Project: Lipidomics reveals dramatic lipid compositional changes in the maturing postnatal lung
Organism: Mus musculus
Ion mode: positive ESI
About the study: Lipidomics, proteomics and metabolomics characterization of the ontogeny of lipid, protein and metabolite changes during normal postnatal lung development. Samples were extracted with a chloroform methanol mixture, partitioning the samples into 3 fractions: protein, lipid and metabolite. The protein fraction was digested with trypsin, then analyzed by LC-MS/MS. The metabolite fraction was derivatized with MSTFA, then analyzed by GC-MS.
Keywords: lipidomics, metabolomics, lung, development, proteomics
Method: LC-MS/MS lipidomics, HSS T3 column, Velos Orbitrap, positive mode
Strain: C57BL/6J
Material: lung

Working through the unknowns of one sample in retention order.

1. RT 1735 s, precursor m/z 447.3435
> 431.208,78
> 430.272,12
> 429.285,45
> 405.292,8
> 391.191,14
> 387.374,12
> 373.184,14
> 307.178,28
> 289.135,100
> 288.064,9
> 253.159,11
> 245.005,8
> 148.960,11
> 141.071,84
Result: Tentative composition C28H47O4+. Much of the strong signal is not assigned to this ion.

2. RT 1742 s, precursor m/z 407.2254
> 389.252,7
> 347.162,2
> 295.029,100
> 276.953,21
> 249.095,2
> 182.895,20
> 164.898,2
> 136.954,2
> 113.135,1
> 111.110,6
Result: The ion is C20H39O4S2+. A better scan would help confirm this. Much of the strong signal is not assigned to this ion.

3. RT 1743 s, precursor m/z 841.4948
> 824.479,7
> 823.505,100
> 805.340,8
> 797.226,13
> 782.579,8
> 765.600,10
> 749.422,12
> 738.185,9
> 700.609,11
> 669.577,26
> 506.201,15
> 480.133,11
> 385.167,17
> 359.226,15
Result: Tentative composition C46H75NaO10P+. This ion alone may not settle the call. Much of the strong signal is not assigned to this ion.

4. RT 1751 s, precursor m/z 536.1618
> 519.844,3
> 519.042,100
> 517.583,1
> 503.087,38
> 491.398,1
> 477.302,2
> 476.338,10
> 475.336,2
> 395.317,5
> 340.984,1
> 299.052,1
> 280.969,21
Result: Reads as siloxane background ion. A better scan would help confirm this. (p = 0.93)

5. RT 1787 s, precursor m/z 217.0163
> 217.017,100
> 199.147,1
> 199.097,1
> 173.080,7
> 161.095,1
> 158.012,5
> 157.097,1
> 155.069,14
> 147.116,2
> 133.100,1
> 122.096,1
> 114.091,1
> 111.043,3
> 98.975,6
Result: By mass alone: 111.043 C6H7O2+.

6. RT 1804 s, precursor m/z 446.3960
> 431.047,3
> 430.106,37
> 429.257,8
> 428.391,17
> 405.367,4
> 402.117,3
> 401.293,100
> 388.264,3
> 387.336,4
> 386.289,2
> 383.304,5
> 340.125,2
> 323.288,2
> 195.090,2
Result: Tentative composition C29H52NO2+. Much of the strong signal is not assigned to this ion.

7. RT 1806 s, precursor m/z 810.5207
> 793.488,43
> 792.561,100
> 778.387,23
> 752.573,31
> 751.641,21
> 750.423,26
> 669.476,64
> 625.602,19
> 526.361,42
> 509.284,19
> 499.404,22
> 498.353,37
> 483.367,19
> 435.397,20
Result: Tentative composition C44H77NO10P+. A better scan would help confirm this.

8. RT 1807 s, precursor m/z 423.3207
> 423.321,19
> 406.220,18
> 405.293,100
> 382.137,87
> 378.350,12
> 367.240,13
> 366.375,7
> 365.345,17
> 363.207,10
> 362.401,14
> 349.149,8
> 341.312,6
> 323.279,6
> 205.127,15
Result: Tentative composition C27H44NaO2+. This ion alone may not settle the call. Much of the strong signal is not assigned to this ion.

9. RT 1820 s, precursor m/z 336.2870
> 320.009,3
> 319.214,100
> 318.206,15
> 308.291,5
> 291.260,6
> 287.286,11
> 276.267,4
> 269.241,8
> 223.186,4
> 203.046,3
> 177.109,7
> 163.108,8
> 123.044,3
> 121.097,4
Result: Tentative composition C21H38NO2+. Much of the strong signal is not assigned to this ion.

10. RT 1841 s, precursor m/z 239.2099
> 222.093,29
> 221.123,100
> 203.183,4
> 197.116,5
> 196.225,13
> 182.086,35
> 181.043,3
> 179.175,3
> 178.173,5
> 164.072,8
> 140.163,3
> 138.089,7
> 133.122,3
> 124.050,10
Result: The ion is C14H27N2O+. A better scan would help confirm this. Much of the strong signal is not assigned to this ion.

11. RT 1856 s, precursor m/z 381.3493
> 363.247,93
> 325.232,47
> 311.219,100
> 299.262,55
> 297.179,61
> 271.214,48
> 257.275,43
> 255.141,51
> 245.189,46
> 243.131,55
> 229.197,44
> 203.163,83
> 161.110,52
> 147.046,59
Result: Not annotated.

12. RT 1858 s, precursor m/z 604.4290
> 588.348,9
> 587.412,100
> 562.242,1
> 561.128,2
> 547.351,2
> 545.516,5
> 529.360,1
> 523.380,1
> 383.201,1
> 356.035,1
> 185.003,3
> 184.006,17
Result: Tentative composition C32H63NO7P+. A better scan would help confirm this.

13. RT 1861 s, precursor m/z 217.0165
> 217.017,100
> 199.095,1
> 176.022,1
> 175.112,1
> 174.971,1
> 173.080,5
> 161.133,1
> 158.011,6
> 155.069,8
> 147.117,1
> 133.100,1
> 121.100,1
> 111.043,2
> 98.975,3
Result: Mass differences fit C3H6 to 174.971.

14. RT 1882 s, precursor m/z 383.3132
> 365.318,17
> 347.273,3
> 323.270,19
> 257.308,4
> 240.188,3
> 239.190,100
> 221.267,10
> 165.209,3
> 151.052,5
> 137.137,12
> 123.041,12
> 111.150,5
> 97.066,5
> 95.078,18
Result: The ion is C23H43O4+. A better scan would help confirm this. Much of the strong signal is not assigned to this ion.

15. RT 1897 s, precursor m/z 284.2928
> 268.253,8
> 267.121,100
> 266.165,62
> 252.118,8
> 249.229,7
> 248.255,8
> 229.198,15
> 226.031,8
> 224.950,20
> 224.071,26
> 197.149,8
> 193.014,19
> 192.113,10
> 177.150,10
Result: Tentative composition C18H38NO+. Much of the strong signal is not assigned to this ion.

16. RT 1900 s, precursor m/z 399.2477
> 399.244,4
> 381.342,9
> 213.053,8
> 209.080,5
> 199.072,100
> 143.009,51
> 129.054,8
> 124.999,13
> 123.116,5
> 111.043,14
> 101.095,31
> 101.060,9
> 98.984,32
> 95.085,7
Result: Tentative composition C18H40O7P+. The call may need more than this one scan. (p = 0.56).
Fragment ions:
  399.244: C18H40O7P+ (precursor)
  199.072: C6H16O5P+
  143.009: C2H8O5P+
  129.054: C6H9O3+
  124.999: C2H6O4P+
  123.116: C9H15+
  111.043: C6H7O2+
  101.095: C6H13O+
  101.060: C5H9O2+
  98.984: H4O4P+
  95.085: C7H11+
Structure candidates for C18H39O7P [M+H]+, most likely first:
  Tri(butoxyethyl)phosphate, CCCCOCCOP(=O)(OCCOCCCC)OCCOCCCC (43%)
  not listed (57%)

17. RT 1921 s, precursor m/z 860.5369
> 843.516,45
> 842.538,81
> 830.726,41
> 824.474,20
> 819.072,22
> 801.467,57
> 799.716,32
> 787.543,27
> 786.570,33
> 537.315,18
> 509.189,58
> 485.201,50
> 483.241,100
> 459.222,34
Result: Mass differences fit NH3 to 843.516, C3H9N to 801.467.

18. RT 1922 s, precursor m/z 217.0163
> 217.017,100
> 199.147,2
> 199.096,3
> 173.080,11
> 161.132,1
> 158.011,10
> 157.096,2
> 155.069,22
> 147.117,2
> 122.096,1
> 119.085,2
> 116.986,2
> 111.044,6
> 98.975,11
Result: By mass alone: 111.044 C6H7O2+.

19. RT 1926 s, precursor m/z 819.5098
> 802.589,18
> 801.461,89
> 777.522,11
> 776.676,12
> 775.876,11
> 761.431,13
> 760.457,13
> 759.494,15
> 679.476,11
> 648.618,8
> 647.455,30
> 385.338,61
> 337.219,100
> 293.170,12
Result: Tentative composition C46H76O10P+. This ion alone may not settle the call. Much of the strong signal is not assigned to this ion.

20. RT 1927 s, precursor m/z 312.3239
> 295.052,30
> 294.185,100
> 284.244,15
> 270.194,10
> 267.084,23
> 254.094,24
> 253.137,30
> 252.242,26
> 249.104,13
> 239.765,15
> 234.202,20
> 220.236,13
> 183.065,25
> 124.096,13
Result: Tentative composition C20H42NO+. Much of the strong signal is not assigned to this ion.

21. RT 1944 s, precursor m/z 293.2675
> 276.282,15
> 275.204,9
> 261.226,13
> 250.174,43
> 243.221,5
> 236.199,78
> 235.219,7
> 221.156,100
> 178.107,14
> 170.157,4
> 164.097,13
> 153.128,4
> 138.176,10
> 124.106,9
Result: The ion is C17H33N4+. A better scan would help confirm this. Much of the strong signal is not assigned to this ion.

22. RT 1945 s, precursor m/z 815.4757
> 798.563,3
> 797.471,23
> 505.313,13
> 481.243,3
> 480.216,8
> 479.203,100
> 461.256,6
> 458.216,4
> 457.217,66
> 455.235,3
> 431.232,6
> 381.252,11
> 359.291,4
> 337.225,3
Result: Tentative composition C44H73NaO10P+.
Fragment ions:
  797.471: C44H71NaO9P+ (H2O lost)

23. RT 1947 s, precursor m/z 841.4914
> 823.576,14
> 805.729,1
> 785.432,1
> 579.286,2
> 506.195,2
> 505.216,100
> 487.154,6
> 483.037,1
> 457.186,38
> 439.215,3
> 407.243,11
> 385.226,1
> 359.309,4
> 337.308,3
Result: Tentative composition C46H75NaO10P+.
Fragment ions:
  407.243: C23H35O6+

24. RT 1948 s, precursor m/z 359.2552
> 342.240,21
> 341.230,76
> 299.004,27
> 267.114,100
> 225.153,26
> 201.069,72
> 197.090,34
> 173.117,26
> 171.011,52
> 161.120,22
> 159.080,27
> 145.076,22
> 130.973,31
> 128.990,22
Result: Tentative composition C23H35O3+. Much of the strong signal is not assigned to this ion.

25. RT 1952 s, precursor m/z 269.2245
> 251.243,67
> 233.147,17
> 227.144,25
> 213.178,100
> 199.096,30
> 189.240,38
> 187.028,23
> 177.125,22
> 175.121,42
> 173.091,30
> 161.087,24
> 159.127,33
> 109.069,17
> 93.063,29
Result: No confident match or formula.

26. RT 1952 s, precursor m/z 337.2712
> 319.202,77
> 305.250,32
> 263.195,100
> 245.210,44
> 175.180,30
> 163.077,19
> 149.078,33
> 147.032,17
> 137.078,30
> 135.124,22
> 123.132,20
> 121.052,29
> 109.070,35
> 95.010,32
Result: Tentative composition C21H37O3+. Much of the strong signal is not assigned to this ion.

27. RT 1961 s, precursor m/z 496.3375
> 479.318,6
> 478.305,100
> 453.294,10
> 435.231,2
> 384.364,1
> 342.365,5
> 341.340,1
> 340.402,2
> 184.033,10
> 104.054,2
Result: The ion is C24H51NO7P+. A better scan would help confirm this. (p = 0.97).
Fragment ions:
  453.294: C22H46O7P+ (C2H5N lost)

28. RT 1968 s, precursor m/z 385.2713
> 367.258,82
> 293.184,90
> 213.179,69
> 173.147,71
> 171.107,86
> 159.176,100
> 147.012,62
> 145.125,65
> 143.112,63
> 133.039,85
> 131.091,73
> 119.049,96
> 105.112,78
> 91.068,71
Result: The ion is C25H37O3+. A better scan would help confirm this. Much of the strong signal is not assigned to this ion.

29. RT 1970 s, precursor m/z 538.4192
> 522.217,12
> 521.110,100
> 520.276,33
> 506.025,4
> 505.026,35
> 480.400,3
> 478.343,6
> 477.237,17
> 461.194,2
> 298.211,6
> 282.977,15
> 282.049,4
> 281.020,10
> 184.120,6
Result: The ion is C28H61NO6P+. A better scan would help confirm this. Much of the strong signal is not assigned to this ion.
